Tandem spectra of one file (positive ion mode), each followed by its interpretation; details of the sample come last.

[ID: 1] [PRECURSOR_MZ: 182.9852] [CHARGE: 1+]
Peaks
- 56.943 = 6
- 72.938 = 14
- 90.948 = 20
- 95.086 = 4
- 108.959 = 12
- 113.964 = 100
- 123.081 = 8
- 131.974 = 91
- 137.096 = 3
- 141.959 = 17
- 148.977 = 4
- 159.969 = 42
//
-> Likely inorganic or metal-containing ion. This scan alone may not settle the call. Estimated probability 0.53. RT = 44 s

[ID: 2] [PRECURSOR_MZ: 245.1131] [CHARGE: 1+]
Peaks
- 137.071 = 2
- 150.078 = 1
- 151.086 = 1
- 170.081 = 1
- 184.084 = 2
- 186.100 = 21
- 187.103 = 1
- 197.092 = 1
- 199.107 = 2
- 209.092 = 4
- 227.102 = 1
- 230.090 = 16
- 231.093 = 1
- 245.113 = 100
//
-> Tentative composition C10H17N2O5+. This scan alone may not settle the call. RT = 63 s

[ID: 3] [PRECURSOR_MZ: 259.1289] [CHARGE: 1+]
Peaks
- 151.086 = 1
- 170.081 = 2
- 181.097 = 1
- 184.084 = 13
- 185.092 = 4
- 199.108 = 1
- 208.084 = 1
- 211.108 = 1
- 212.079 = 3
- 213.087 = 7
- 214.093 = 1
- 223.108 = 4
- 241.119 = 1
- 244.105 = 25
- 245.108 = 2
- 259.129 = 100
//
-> Mass differences fit 2 H2O to 223.108, C2H6O to 213.087. RT = 67 s

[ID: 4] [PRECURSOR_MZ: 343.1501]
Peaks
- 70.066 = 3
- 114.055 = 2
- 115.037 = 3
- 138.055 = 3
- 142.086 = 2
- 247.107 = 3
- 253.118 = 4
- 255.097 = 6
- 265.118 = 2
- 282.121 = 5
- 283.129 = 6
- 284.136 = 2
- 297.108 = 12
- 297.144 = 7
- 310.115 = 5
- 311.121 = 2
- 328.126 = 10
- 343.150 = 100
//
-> Tentative composition C15H23N2O7+. This scan alone may not settle the call. RT = 71 s

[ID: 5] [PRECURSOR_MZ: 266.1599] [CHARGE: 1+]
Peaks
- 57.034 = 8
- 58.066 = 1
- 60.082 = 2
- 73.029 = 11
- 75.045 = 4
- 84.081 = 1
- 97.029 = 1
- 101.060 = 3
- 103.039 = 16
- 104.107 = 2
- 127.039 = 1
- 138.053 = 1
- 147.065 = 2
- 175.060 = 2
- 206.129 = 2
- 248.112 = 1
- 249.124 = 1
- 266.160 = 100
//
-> Mass differences fit C6H10O5 to 104.107. Small ions: 104.107 C5H14NO+, 103.039 C4H7O3+, 84.081 C5H10N+, 75.045 C3H7O2+, 73.029 C3H5O2+, 60.082 C3H10N+, 58.066 C3H8N+, 57.034 C3H5O+. Candidate ion formulas, none certain: C11H24NO6+ (score 0.37, explains 85%). RT = 73 s

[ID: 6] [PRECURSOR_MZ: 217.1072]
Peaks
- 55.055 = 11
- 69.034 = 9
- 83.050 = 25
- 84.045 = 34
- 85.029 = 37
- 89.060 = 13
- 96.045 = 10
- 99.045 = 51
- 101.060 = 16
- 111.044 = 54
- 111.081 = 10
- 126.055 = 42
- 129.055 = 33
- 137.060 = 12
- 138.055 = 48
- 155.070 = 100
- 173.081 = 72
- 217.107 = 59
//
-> Small ions: 89.060 C4H9O2+, 85.029 C4H5O2+, 84.045 C4H6NO+, 83.050 C5H7O+, 69.034 C4H5O+, 55.055 C4H7+. RT = 74 s

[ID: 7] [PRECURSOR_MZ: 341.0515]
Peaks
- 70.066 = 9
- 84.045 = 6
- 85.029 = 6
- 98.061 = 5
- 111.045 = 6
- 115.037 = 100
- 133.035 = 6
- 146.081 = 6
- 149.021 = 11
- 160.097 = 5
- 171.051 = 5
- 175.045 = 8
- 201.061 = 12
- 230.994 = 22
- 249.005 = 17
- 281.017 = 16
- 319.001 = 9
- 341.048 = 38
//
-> [M+Na]+ of C9H18O10S; a weak lead is O=S(=O)(O)CC1OC(OCC(O)CO)C(O)C(O)C1O or something close to it. This scan alone may not settle the call. Estimated probability 0.52. RT = 75 s.
Ranked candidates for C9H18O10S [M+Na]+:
O=S(=O)(O)CC1OC(OCC(O)CO)C(O)C(O)C1O, p=0.52
O=S(=O)(O)CC1OC(OC(CO)CO)C(O)C(O)C1O, p=0.09
other, p=0.39
Annotated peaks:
85.029: C4H5O2+
111.045: C6H7O2+
115.037: C3H8NaO3+
171.051: C4H11O7+
201.061: C5H13O8+
249.005: C6H10NaO7S+

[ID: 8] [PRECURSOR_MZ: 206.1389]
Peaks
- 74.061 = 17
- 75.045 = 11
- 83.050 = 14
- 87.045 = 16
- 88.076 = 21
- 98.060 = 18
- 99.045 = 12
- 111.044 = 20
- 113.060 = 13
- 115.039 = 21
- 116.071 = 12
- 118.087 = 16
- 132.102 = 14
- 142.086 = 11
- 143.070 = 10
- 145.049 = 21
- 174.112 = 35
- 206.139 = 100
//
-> C9H20NO4+; most likely C9H19NO4 as [M+H]+. No structure assigned. This scan alone may not settle the call. Estimated probability 0.79. RT = 75 s.
Annotated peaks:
74.061: C3H8NO+
75.045: C3H7O2+
83.050: C5H7O+
87.045: C4H7O2+
88.076: C4H10NO+
98.060: C5H8NO+
99.045: C5H7O2+
111.044: C6H7O2+
113.060: C6H9O2+
116.071: C5H10NO2+
118.087: C5H12NO2+
132.102: C6H14NO2+
142.086: C7H12NO2+
174.112: C8H16NO3+
206.139: C9H20NO4+ (precursor)

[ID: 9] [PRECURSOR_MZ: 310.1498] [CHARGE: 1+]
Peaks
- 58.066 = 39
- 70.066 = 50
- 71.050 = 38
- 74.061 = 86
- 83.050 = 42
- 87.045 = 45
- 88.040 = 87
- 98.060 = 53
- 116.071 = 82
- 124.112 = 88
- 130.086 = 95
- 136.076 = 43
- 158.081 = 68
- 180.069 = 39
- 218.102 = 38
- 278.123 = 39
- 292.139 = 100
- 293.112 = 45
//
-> Tentative composition C12H24NO8+. This scan alone may not settle the call. Estimated probability 0.58. RT = 75 s.
Annotated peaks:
58.066: C3H8N+
70.066: C4H8N+
71.050: C4H7O+
74.061: C3H8NO+
83.050: C5H7O+
87.045: C4H7O2+
88.040: C3H6NO2+
98.060: C5H8NO+
116.071: C5H10NO2+
124.112: C8H14N+
130.086: C6H12NO2+
136.076: C8H10NO+
218.102: C9H16NO5+
292.139: C12H22NO7+

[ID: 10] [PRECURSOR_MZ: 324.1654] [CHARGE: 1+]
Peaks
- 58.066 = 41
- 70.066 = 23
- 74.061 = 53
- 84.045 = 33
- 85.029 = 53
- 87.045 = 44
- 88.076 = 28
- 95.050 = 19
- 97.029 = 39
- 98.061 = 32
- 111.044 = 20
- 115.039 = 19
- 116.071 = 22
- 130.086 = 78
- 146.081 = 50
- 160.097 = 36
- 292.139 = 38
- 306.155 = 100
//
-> Mass differences fit H2O to 306.155, CH4O to 292.139. Small ions: 146.081 C6H12NO3+, 116.071 C5H10NO2+, 115.039 C5H7O3+, 88.076 C4H10NO+, 87.045 C4H7O2+, 85.029 C4H5O2+, 84.045 C4H6NO+, 74.061 C3H8NO+, 70.066 C4H8N+, 58.066 C3H8N+. Candidate ion formulas, none certain: C17H26NO3S+ (score 0.34, explains 100%). RT = 76 s

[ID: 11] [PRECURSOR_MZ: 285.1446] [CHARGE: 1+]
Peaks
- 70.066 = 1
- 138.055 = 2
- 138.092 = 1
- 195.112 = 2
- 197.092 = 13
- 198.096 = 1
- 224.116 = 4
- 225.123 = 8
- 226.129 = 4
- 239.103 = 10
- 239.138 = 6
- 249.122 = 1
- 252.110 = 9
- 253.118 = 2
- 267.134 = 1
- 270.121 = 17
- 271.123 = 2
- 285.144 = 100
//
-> Mass differences fit CH4O to 253.118, CH2O2 to 239.138, C2H6O to 239.103, C2H4O2 to 225.123. Small ions: 70.066 C4H8N+. RT = 78 s

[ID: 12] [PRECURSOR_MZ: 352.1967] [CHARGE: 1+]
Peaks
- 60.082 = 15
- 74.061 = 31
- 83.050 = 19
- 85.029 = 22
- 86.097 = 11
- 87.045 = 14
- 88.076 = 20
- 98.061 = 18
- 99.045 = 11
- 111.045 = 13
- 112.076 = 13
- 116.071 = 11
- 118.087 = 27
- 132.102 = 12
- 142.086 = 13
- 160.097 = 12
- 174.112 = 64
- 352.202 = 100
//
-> Candidate ion formulas, none certain: C15H30NO8+ (score 0.69, explains 91%); C19H30NO3S+ (score 0.20, explains 91%). If C15H30NO8+: assigned ions: 174.112 C8H16NO3+, 142.086 C7H12NO2+, 118.087 C5H12NO2+, 116.071 C5H10NO2+, 112.076 C6H10NO+, 111.045 C6H7O2+, 99.045 C5H7O2+, 98.061 C5H8NO+, 88.076 C4H10NO+, 87.045 C4H7O2+, 86.097 C5H12N+, 85.029 C4H5O2+, 83.050 C5H7O+, 74.061 C3H8NO+, 60.082 C3H10N+. RT = 78 s

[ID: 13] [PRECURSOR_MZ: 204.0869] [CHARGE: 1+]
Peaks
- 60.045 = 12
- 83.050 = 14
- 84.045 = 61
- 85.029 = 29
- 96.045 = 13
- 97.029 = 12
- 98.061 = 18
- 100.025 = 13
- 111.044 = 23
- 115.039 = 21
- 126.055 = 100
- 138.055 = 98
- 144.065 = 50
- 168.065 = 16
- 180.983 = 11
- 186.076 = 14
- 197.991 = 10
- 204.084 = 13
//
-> Likely N-acetylglucosamine, CC(=O)NC1C(O)OC(CO)C(O)C1O or a close isomer (C8H15NO6, [M+H-H2O]+). Estimated probability 0.74. RT = 79 s.
Ranked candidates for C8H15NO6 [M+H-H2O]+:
N-acetylglucosamine, CC(=O)NC1C(O)OC(CO)C(O)C1O, p=0.39
N-Acetyl-D-Mannosamine, CC(=O)NC(C=O)C(O)C(O)C(O)CO, p=0.05
other, p=0.56
Annotated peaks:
60.045: C2H6NO+
83.050: C5H7O+
84.045: C4H6NO+
85.029: C4H5O2+
96.045: C5H6NO+
97.029: C5H5O2+
98.061: C5H8NO+
111.044: C6H7O2+
115.039: C5H7O3+
126.055: C6H8NO2+
138.055: C7H8NO2+
144.065: C6H10NO3+
186.076: C8H12NO4+

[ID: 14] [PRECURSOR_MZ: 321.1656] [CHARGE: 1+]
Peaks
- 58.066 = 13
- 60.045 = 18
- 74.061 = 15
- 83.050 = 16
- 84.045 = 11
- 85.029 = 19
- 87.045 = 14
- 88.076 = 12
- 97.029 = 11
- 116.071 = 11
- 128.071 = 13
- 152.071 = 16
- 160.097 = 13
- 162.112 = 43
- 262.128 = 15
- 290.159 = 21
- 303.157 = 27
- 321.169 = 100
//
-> C13H25N2O7+; most likely C13H24N2O7 as [M+H]+. No structure assigned. This scan alone may not settle the call. Estimated probability 0.89. RT = 79 s.
Annotated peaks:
58.066: C3H8N+
60.045: C2H6NO+
74.061: C3H8NO+
83.050: C5H7O+
84.045: C4H6NO+
85.029: C4H5O2+
87.045: C4H7O2+
88.076: C4H10NO+
97.029: C5H5O2+
116.071: C5H10NO2+
128.071: C6H10NO2+
152.071: C8H10NO2+
160.097: C7H14NO3+
303.157: C13H23N2O6+
321.169: C13H25N2O7+ (precursor)

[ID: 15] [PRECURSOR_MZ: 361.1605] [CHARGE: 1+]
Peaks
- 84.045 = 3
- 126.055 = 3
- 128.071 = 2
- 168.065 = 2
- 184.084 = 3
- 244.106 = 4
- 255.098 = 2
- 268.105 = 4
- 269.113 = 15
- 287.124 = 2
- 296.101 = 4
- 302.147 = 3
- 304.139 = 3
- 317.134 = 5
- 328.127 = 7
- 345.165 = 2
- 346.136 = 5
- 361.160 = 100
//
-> Tentative composition C15H25N2O8+. Estimated probability 0.75. RT = 81 s.
Ranked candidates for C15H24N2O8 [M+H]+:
COC1=C(NCC(C)=O)CC(O)(CO)C(O)C1=NC(C(=O)O)C(C)O, p=0.10
COC1=C(NC=C(O)CO)CC(O)(CO)CC1=NC(C(=O)O)C(C)O (in silico), p=0.06
other, p=0.84
Annotated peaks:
84.045: C4H6NO+
126.055: C6H8NO2+
128.071: C6H10NO2+
184.084: C8H12N2O3+•
244.106: C10H16N2O5+•
255.098: C11H15N2O5+
268.105: C9H18NO8+
296.101: C13H16N2O6+•
328.127: C14H20N2O7+•
361.160: C15H25N2O8+ (precursor)

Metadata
Listed for the study as a whole: Synechococcus, environmental samples
Acquired on: Q Exactive
Method: Pos mode, MS2
Study: Dissolved organic matter and algal extract Interlab Study 2021
